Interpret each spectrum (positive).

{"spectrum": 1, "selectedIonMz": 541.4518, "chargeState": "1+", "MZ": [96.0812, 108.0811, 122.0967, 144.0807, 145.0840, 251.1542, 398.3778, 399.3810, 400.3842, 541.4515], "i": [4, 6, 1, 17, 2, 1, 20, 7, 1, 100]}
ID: Fragments with one fitting formula: 144.0807 C10H10N+, 108.0811 C7H10N+, 96.0812 C6H10N+. No confident formula. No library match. tR 7.3 min.

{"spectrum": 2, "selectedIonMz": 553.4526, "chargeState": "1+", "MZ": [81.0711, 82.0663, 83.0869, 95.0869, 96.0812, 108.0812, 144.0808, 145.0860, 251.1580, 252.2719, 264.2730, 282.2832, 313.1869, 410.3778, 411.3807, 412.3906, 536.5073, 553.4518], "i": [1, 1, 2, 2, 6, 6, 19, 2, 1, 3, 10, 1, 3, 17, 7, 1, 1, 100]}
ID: Fragments with one fitting formula: 144.0808 C10H10N+, 108.0812 C7H10N+, 96.0812 C6H10N+. No confident formula. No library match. tR 7.3 min.

{"spectrum": 3, "selectedIonMz": 733.4766, "chargeState": "1+", "MZ": [79.0548, 81.0705, 93.0703, 95.0860, 107.0858, 109.1015, 121.1014, 123.1173, 134.9818, 135.1165, 184.0734, 453.2379, 599.5037, 600.5058, 621.4851, 622.4883, 623.4976, 733.4737], "i": [4, 20, 7, 16, 4, 8, 3, 5, 100, 3, 7, 6, 14, 6, 70, 39, 14, 24], "ion": ["C6H7+", "C6H9+", "C7H9+", "C7H11+", "", "C8H13+", "", "C9H15+", "CH5NaO4P+", "", "", "C22H39NaO6P+", "", "", "", "", "", "C40H71NaO8P+ (precursor)"]}
ID: Tentatively CCCCCC=CCC=CCCCCCCCC(=O)OCC(COP(=O)(O)OC)OC(=O)CCCCCCCC=CCC=CCCCCC or a related isomer (C40H71O8P, [M+Na]+). A better scan would help confirm this. tR 7.3 min.
Ranked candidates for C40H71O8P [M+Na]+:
- CCCCCC=CCC=CCCCCCCCC(=O)OCC(COP(=O)(O)OC)OC(=O)CCCCCCCC=CCC=CCCCCC, p=57%
- CCC=CCC=CCC=CCCCCCCCCCC(=O)OC(COC(=O)CCCCCCCC=CCCCCCC)COP(=O)(O)OC, p=3%
- none of these, p=40%

{"spectrum": 4, "selectedIonMz": 657.5062, "chargeState": "1+", "MZ": [81.0711, 95.0869, 97.1026, 109.1027, 185.0823, 317.2140, 319.2240, 320.2332, 339.2941, 341.3104, 373.2415, 374.2440, 375.2505, 376.2592, 413.2957, 471.3842, 495.4466, 657.5048], "i": [2, 2, 1, 1, 1, 4, 20, 5, 1, 1, 3, 1, 18, 3, 1, 1, 1, 100], "ion": ["", "", "", "", "", "", "C18H32NaO3+", "", "", "", "", "", "C21H36NaO4+", "", "", "C31H51O3+", "", "C39H70NaO6+ (precursor)"]}
ID: Ion formula probably C39H70NaO6+. tR 7.3 min.

{"spectrum": 5, "selectedIonMz": 399.3622, "chargeState": "1+", "MZ": [81.0705, 83.0497, 83.0860, 95.0860, 97.0652, 97.1016, 98.0684, 107.0859, 109.0651, 109.1015, 110.0684, 123.0806, 149.1324, 159.1168, 241.1947, 381.3514, 382.3551, 399.3619], "i": [9, 5, 4, 9, 96, 5, 7, 4, 100, 7, 8, 9, 4, 4, 4, 9, 4, 90], "ion": ["C6H9+", "C5H7O+", "", "C7H11+", "C6H9O+", "C7H13+", "", "C8H11+", "C7H9O+", "C8H13+", "", "C8H11O+", "", "C12H15+", "C18H25+", "C28H45+", "", "C28H47O+ (precursor)"]}
ID: Tentatively campest-4-en-3-one, CC(C)C(C)CCC(C)C1CCC2C3CCC4=CC(=O)CCC4(C)C3CCC12C (C28H46O, [M+H]+). Likely class: Steroids and steroid derivatives. tR 7.3 min.
Ranked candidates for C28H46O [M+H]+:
- campest-4-en-3-one, CC(C)C(C)CCC(C)C1CCC2C3CCC4=CC(=O)CCC4(C)C3CCC12C, p=70%
- CCC(C)CCCC(C)C1CCC2C3CCC4=CC(=O)CCC4(C)C3CCC12C, p=3%
- none of these, p=27%

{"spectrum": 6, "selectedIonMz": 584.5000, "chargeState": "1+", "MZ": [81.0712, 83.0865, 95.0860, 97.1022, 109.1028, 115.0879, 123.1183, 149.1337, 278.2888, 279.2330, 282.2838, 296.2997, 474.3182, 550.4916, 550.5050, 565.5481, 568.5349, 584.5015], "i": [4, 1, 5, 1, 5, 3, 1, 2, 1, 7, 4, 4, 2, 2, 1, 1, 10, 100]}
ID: Ion formula C36H67NNaO3+; adduct and structure open. This ion alone may not settle the call. tR 7.3 min.

{"spectrum": 7, "selectedIonMz": 254.0999, "chargeState": "1+", "MZ": [86.0607, 87.0446, 88.0480, 101.0602, 172.0968, 173.1004, 186.1122, 194.0788, 254.0995], "i": [3, 54, 3, 5, 100, 10, 7, 6, 15], "ion": ["", "C4H7O2+", "", "C5H9O2+", "C8H14NO3+", "", "C9H16NO3+", "C8H13NNaO3+", "C10H17NNaO5+ (precursor)"]}
ID: Tentatively 2-[acetyl(2-acetyloxyethyl)amino]ethyl acetate, CC(=O)OCCN(CCOC(C)=O)C(C)=O (C10H17NO5, [M+Na]+). Likely class: Carboxylic acids and derivatives. tR 7.3 min.
Ranked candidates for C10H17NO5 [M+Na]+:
- 2-[acetyl(2-acetyloxyethyl)amino]ethyl acetate, CC(=O)OCCN(CCOC(C)=O)C(C)=O, p=65%
- none of these, p=35%

{"spectrum": 8, "selectedIonMz": 728.5221, "chargeState": "1+", "MZ": [79.0549, 81.0705, 83.0861, 91.0547, 93.0704, 95.0860, 97.1016, 107.0859, 109.1015, 121.1013, 123.1171, 133.1013, 135.1169, 169.0260, 263.2367, 599.5035, 600.5067, 601.5165], "i": [9, 40, 8, 6, 12, 35, 6, 9, 19, 10, 12, 8, 7, 11, 7, 100, 53, 26], "ion": ["C6H7+", "C6H9+", "C6H11+", "C7H7+", "C7H9+", "C7H11+", "C7H13+", "C8H11+", "C8H13+", "C9H13+", "C9H15+", "C10H13+", "C10H15+", "C4H10O5P+", "C18H31O+", "C39H67O4+", "", ""]}
ID: Likely CCCCCC=CCC=CCCCCCCCC(=O)OCC(COP(=O)(O)OC)OC(=O)CCCCCCCC=CCC=CCCCCC or a close isomer (C40H71O8P, [M+NH4]+). tR 7.3 min.
Ranked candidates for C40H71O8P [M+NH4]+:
- CCCCCC=CCC=CCCCCCCCC(=O)OCC(COP(=O)(O)OC)OC(=O)CCCCCCCC=CCC=CCCCCC, p=72%
- CCC=CCC=CCC=CCCCCCCCCCC(=O)OC(COC(=O)CCCCCCCC=CCCCCCC)COP(=O)(O)OC, p=3%
- none of these, p=25%

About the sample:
Source: Zea mays
MS platform: Q-Exactive
Sample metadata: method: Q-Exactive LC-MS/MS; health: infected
Dataset: 3D-Maize I
Keywords: Maize, Metabolomics, LC-MS/MS
